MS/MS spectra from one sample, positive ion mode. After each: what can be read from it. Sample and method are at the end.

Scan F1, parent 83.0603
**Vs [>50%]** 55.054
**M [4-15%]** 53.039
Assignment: C4H7N2+; most likely C4H6N2 as [M+H]+. No structure assigned. The spectrum may be mixed. Observed at 4.6 min. Energy setting: 40.

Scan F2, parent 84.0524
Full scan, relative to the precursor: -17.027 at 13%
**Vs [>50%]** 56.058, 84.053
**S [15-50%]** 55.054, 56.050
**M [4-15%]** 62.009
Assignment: The ion is C5H7O+. The selected precursor is its M+1 isotope peak. Observed at 4.6 min. Energy setting: 40.

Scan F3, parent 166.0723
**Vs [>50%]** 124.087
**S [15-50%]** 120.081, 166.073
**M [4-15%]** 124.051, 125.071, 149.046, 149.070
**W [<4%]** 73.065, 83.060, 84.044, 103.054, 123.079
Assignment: Best ion formula, uncertain: C6H8N5O+. Much of the strong signal is not assigned to this ion. The spectrum may be mixed. Observed at 4.6 min. Energy setting: 40.

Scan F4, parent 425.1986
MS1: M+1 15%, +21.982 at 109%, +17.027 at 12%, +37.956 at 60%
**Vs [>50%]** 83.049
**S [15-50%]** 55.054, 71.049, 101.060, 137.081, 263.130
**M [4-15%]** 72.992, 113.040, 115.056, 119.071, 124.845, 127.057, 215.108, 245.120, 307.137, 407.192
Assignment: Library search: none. Ranked ion formulas (unconfirmed): C22H33O6S+ 0.43. Fragments with one fitting formula: 137.081 C5H13O4+, 119.071 C5H11O3+, 101.060 C5H9O2+, 83.049 C5H7O+, 72.992 C2HO3+, 71.049 C4H7O+, 55.054 C4H7+. Observed at 4.6 min. Energy setting: 40.

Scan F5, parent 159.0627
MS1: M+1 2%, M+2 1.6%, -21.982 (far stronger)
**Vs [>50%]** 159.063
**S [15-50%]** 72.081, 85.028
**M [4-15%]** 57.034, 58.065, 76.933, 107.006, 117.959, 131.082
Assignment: C5H12NaO4+; most likely C5H12O4 as [M+Na]+. No structure assigned. Observed at 4.6 min. Energy setting: 40.

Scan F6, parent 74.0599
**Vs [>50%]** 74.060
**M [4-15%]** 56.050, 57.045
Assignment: C3H8NO+; most likely C3H7NO as [M+H]+. No structure assigned. The spectrum may be mixed. Observed at 4.6 min. Energy setting: 40.

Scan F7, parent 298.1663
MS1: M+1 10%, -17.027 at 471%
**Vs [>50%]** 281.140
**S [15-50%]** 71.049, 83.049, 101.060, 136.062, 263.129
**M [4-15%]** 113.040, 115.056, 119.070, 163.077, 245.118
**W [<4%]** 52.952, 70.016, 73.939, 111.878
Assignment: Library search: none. Ranked ion formulas (unconfirmed): C16H20N5O+ 0.43. Losses from the precursor: NH3 to 281.140, H2O + NH3 to 263.129. Fragments with one fitting formula: 136.062 C5H6N5+, 119.070 C5H11O3+, 101.060 C5H9O2+, 83.049 C5H7O+, 71.049 C4H7O+. Possible markers: 136.062 (protonated adenine). Observed at 4.6 min. Energy setting: 40.

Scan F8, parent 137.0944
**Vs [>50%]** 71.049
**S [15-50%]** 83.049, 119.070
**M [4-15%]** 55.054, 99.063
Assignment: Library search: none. Formula: undetermined. Fragments with one fitting formula: 83.049 C5H7O+, 71.049 C4H7O+, 55.054 C4H7+. The spectrum may be mixed. Observed at 4.6 min. Energy setting: 40.

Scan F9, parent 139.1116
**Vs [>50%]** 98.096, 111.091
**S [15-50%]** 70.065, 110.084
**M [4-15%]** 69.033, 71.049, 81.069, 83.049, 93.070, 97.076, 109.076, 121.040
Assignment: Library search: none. Formula: undetermined. Fragments with one fitting formula: 111.091 C6H11N2+, 109.076 C6H9N2+, 98.096 C6H12N+, 97.076 C5H9N2+, 93.070 C7H9+, 81.069 C6H9+, 71.049 C4H7O+, 70.065 C4H8N+, 69.033 C4H5O+. Possible markers: 70.065 (proline immonium). The spectrum may be mixed. Observed at 4.6 min. Energy setting: 40.

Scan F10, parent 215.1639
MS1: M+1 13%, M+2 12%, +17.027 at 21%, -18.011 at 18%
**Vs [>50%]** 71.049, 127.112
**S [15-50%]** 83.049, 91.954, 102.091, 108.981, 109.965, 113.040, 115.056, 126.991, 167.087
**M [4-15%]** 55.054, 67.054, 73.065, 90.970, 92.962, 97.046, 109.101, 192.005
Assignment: Best ion formula, uncertain: C12H23O3+. Observed at 4.7 min. Energy setting: 40.

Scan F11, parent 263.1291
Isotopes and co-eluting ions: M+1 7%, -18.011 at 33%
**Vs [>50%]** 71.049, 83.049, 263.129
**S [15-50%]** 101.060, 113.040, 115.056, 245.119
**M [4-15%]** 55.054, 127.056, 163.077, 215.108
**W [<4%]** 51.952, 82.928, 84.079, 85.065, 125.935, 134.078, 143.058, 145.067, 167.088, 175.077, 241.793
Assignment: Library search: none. Formula: undetermined. Losses from the precursor: H2O to 245.119. Fragments with one fitting formula: 101.060 C5H9O2+, 83.049 C5H7O+, 71.049 C4H7O+, 55.054 C4H7+. Observed at 4.7 min. Energy setting: 40.

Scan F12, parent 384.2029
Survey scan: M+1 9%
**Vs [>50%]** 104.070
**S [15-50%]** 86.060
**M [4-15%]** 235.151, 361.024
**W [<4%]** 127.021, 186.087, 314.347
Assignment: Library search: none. Formula: undetermined. Fragments with one fitting formula: 104.070 C4H10NO2+, 86.060 C4H8NO+. Observed at 4.7 min. Energy setting: 40.

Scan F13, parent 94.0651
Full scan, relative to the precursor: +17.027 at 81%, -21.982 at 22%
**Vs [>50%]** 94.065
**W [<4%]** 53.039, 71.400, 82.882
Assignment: The ion is C6H8N+. Another ion of the same compound would help confirm this. Observed at 4.7 min. Energy setting: 40.

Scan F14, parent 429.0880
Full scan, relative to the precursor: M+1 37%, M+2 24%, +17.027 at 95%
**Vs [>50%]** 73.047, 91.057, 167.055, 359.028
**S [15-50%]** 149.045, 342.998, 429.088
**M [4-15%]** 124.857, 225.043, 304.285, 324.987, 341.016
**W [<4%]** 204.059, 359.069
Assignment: Reads as siloxane background ion. Confidence 0.95. Observed at 4.7 min. Energy setting: 40.

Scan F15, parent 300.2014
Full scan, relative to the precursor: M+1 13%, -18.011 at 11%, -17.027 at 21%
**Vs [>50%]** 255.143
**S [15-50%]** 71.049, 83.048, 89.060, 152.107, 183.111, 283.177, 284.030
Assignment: Best ion formula, uncertain: C12H30NO7+. Confidence 0.66. Observed at 4.7 min. Energy setting: 40.
Annotated peaks: 255.143: C10H23O7+ (C2H7N lost); 152.107: C9H14NO+ (C3H16O6 lost); 89.060: C4H9O2+; 83.048: C5H7O+; 71.049: C4H7O+
Ranked candidates for C12H26O7 [M+NH4]+: Hexaethylene glycol, OCCOCCOCCOCCOCCOCCO (0.30); something else (0.70)

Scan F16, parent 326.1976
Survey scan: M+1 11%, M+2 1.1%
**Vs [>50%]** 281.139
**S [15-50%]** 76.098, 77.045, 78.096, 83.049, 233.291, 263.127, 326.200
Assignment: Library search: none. Formula: undetermined. Losses from the precursor: C2H7N to 281.139. Fragments with one fitting formula: 83.049 C5H7O+. Observed at 4.7 min. Energy setting: 40.

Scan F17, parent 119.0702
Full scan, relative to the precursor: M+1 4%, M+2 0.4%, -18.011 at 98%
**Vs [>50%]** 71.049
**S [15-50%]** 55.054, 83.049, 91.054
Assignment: C5H11O3+; most likely C5H10O3 as [M+H]+. No structure assigned. Confidence 0.85. Observed at 4.7 min. Energy setting: 40.
Annotated peaks: 83.049: C5H7O+ (2 H2O lost); 71.049: C4H7O+ (CH4O2 lost); 55.054: C4H7+ (CH2O2 + H2O lost)

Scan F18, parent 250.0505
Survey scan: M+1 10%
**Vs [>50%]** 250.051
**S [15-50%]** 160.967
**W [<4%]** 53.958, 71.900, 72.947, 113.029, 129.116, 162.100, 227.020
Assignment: Reads as inorganic or metal-containing ion. Confidence 0.65. Observed at 4.7 min. Energy setting: 40.

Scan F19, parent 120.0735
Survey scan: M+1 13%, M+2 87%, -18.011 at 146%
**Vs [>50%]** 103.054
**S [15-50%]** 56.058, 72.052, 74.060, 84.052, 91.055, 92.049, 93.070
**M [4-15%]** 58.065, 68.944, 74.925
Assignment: The ion is C5H11O3+. The selected precursor is its M+1 isotope peak. Observed at 4.7 min. Energy setting: 40.

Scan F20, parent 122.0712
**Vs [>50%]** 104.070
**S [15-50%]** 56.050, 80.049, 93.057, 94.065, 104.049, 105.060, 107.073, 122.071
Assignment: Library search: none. Formula: undetermined. Fragments with one fitting formula: 94.065 C6H8N+, 80.049 C5H6N+. The spectrum may be mixed. Observed at 4.7 min. Energy setting: 40.

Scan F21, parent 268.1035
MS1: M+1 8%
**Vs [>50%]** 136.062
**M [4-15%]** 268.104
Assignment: The ion is C10H14N5O4+. A better scan would help confirm this. Confidence 0.95. Observed at 4.7 min. Energy setting: 40.
Annotated peaks: 268.104: C10H14N5O4+ (precursor); 136.062: C5H6N5+ (C5H8O4 lost)
Ranked candidates for C10H13N5O4 [M+H]+: Adenosine, Nc1ncnc2c1ncn2C1OC(CO)C(O)C1O (0.24); 2-(6-aminopurin-9-yl)-5-methoxyoxolane-3,4-diol, COC1OC(n2cnc3c(N)ncnc32)C(O)C1O (0.05); 2-(hydroxymethyl)-5-(2-imino-1H-purin-9-yl)oxolane-3,4-diol, N=c1nc2c(c[nH]1)ncn2C1OC(CO)C(O)C1O (0.05); something else (0.66)

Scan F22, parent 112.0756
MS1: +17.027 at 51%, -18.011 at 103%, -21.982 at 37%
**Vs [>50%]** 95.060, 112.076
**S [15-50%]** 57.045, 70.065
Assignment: C6H10NO+; most likely C6H9NO as [M+H]+. No structure assigned. Observed at 4.7 min. Energy setting: 40.

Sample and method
MS platform: Thermo Q Exactive HF-X Orbitrap
Study design: Untargeted metabolomics of mouse cortex and hippocampus compares normal daily sleep, rebound sleep after gentle sleep deprivation, and sickness sleep after LPS injection. All samples were collected at the same time of day to remove circadian effects.
Run type: pooled QC
Method: data-dependent MS/MS, positive mode
This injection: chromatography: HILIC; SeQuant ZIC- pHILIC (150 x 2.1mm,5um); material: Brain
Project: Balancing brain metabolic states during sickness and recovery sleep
